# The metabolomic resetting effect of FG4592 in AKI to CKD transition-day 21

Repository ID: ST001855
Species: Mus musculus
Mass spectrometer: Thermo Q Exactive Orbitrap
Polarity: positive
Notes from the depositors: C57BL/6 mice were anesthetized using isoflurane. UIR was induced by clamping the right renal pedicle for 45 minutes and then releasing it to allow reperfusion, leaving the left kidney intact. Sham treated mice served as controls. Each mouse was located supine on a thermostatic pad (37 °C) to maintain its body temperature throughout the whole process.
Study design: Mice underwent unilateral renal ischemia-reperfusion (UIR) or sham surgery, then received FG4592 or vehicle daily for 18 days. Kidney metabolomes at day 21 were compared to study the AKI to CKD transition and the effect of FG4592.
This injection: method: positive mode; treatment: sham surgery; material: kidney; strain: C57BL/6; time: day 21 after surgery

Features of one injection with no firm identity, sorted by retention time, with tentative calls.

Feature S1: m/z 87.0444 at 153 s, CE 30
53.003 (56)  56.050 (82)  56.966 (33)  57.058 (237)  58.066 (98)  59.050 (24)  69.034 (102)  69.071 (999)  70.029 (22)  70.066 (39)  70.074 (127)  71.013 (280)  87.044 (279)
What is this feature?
Ion formula probably C4H7O2+.

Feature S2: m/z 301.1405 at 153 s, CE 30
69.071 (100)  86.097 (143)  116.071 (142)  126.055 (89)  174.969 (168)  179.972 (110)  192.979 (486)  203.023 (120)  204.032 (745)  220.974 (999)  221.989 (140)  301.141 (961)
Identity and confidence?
By mass alone: 126.055 C6H8NO2+, 116.071 C5H10NO2+, 86.097 C5H12N+, 69.071 C5H9+.

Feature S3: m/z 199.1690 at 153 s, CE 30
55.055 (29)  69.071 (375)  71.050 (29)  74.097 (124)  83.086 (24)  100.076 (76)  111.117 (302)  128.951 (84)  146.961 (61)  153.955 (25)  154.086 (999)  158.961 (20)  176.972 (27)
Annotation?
Ion formula probably C12H23O2+. Some main peaks are unassigned, so the spectrum may be mixed.

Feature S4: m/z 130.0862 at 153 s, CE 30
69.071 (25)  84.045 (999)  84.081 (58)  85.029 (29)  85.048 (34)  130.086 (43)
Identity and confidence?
[M+H]+ of C6H11NO2; best candidate, uncertain: Pipecolic acid, O=C(O)C1CCCCN1. Class: Carboxylic acids and derivatives. The spectrum may be mixed.
Candidates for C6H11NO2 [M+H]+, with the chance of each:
Pipecolic acid, O=C(O)C1CCCCN1 (0.65)
something else (0.35)
Peak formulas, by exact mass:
84.045 C4H6NO+ (C2H6O lost)
84.081 C5H10N+ (CH2O2 lost)
130.086 C6H12NO2+ precursor

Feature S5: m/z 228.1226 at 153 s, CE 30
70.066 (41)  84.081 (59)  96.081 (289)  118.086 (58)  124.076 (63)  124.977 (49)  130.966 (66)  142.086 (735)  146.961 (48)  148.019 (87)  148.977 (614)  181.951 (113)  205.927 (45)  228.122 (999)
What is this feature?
Ion formula probably C11H18NO4+. The spectrum may be mixed.
Peak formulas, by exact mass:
70.066 C4H8N+
84.081 C5H10N+
96.081 C6H10N+
118.086 C5H12NO2+
124.076 C7H10NO+
142.086 C7H12NO2+ (C4H6O2 lost)
228.122 C11H18NO4+ precursor

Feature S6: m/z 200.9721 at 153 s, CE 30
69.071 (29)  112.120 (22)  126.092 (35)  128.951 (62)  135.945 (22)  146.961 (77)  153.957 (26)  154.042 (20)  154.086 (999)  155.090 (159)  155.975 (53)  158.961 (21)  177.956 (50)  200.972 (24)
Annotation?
Reads as inorganic or metal-containing ion. A better scan would help confirm this. The spectrum may be mixed.

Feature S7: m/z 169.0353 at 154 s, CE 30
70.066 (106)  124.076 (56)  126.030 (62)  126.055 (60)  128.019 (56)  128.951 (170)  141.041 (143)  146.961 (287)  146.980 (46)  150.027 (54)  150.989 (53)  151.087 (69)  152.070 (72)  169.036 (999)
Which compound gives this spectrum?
C5H5N4O3+; most likely C5H4N4O3 as [M+H]+. No structure assigned. The spectrum may be mixed.

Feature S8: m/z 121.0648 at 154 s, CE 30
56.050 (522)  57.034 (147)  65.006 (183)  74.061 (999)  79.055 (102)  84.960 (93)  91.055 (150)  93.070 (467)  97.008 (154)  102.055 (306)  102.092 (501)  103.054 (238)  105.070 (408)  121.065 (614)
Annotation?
Ion formula probably C8H9O+. This spectrum alone may not be enough to confirm it. The spectrum may be mixed.

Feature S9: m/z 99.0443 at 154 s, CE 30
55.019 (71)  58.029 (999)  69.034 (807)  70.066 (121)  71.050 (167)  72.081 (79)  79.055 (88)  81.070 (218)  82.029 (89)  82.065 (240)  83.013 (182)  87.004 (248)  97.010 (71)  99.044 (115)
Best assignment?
Neutral losses: CH2O to 69.034. By mass alone: 83.013 C4H3O2+, 71.050 C4H7O+, 69.034 C4H5O+, 58.029 C2H4NO+. The spectrum may be mixed.

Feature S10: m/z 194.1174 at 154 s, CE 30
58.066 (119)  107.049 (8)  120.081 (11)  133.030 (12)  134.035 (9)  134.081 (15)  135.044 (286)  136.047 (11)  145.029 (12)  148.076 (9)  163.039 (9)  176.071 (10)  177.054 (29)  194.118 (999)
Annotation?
[M]+ of C11H16NO2; a weak lead is (4-carboxyphenyl)methyl-trimethylazanium, C[N+](C)(C)Cc1ccc(C(=O)O)cc1 or something close to it.
Candidates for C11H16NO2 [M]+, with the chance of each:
(4-carboxyphenyl)methyl-trimethylazanium, C[N+](C)(C)Cc1ccc(C(=O)O)cc1 (0.34)
(3-carboxyphenyl)methyl-trimethylazanium, C[N+](C)(C)Cc1cccc(C(=O)O)c1 (0.06)
something else (0.60)
Peak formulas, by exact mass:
58.066 C3H8N+
135.044 C8H7O2+ (C3H9N lost)
194.118 C11H16NO2+ precursor

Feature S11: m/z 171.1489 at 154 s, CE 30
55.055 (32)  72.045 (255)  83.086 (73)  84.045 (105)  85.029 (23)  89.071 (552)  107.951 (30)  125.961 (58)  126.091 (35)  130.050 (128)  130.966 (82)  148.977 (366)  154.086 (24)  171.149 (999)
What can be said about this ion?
Ion formula probably C9H19N2O+.
Candidates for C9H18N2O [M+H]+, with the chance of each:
3-Cyclohexyl-1,1-dimethylurea, CN(C)C(=O)NC1CCCCC1 (0.39)
something else (0.61)
Peak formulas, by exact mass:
55.055 C4H7+
72.045 C3H6NO+ (C6H13N lost)
83.086 C6H11+ (C3H8N2O lost)
84.045 C4H6NO+ (C5H13N lost)
89.071 C3H9N2O+ (C6H10 lost)
126.091 C7H12NO+ (C2H7N lost)
171.149 C9H19N2O+ precursor

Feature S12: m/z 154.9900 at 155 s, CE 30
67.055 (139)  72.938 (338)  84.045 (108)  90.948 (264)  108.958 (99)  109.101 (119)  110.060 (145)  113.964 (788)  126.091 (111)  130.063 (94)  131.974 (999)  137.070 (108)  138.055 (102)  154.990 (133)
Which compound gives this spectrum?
Likely iron adduct ion: FeC4H7N2O+. A better scan would help confirm this.

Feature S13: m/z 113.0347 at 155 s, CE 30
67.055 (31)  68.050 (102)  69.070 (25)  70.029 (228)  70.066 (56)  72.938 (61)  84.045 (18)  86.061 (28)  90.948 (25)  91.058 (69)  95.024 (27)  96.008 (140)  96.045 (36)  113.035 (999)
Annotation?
[M+H]+ of C4H4N2O2; best candidate, uncertain: Uracil, O=c1cc[nH]c(=O)[nH]1.

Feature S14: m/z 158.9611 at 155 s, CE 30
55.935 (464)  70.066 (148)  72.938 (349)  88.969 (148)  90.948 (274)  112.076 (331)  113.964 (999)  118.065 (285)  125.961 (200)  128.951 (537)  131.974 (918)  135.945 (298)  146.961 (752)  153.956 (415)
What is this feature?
Reads as inorganic or metal-containing ion.

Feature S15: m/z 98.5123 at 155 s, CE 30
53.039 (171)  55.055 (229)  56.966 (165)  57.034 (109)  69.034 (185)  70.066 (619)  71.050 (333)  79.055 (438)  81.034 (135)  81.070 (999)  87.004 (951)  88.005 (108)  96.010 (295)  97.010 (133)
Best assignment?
No annotation. The spectrum may be mixed.
